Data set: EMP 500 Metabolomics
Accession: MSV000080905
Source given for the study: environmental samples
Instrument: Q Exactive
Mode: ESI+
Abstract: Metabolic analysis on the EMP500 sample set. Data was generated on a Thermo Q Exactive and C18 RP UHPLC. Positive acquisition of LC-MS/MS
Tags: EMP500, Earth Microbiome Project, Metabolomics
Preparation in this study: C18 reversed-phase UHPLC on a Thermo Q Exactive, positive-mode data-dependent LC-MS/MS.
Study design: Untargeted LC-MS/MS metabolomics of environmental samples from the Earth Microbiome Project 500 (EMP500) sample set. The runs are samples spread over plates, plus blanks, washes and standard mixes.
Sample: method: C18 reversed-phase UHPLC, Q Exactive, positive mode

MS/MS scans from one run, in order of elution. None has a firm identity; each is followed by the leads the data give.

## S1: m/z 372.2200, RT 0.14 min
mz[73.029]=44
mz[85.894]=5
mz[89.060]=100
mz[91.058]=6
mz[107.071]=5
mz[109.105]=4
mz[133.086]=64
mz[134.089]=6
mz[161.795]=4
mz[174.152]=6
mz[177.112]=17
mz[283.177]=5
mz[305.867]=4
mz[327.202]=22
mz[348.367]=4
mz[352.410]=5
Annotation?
Candidate ion formulas, none certain: C19H34NO4S+ 0.77. The first would be C19H33NO4S as [M+H]+. Under C19H34NO4S+: peaks explained: 107.071 C4H11O3+, 91.058 C4H11S+, 73.029 C3H5O2+.

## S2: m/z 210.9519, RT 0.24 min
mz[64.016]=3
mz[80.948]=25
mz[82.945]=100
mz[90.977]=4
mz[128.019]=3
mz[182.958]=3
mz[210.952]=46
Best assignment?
Reads as inorganic or metal-containing ion.

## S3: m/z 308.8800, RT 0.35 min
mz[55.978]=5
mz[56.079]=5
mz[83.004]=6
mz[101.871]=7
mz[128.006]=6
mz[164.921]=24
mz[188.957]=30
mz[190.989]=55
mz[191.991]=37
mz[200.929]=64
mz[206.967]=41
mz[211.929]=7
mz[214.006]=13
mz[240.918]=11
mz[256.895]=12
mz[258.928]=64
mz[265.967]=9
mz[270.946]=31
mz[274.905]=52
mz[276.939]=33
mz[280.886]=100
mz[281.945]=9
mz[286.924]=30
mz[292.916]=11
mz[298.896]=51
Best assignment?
Reads as inorganic or metal-containing ion.

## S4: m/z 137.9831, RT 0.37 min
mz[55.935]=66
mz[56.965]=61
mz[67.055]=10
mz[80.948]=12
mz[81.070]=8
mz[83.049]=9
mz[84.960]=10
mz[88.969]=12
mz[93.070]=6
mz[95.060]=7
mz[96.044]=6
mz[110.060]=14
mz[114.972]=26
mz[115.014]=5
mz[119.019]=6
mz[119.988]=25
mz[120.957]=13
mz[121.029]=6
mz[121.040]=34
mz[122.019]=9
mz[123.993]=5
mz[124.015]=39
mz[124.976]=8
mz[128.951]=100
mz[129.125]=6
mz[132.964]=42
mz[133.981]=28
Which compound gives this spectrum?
Reads as inorganic or metal-containing ion.

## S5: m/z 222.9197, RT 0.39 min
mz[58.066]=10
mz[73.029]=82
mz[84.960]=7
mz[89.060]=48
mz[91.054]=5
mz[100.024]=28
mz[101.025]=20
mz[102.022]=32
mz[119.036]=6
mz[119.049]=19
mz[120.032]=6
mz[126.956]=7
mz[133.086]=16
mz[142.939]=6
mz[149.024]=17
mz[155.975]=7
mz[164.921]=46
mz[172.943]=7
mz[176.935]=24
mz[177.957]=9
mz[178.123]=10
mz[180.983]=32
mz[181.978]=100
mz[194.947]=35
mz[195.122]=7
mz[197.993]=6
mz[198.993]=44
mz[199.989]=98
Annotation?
Unassigned.

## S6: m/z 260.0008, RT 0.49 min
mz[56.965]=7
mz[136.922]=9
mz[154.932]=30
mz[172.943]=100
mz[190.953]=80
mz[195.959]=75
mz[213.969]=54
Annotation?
Reads as inorganic or metal-containing ion.

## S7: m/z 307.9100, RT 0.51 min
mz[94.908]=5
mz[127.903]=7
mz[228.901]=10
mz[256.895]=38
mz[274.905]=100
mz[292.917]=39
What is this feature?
Reads as inorganic or metal-containing ion.

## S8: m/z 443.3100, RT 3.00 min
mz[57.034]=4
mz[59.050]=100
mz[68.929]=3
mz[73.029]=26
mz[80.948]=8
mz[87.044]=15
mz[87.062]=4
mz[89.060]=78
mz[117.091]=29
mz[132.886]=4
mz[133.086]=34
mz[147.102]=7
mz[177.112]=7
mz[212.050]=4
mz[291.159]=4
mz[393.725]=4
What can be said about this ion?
Best ion formula, uncertain: C23H43N2O6+. A better scan would help confirm this.
Assigned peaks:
  59.050 = C3H7O+
  73.029 = C3H5O2+
  87.044 = C4H7O2+
  117.091 = C6H13O2+
  147.102 = C7H15O3+
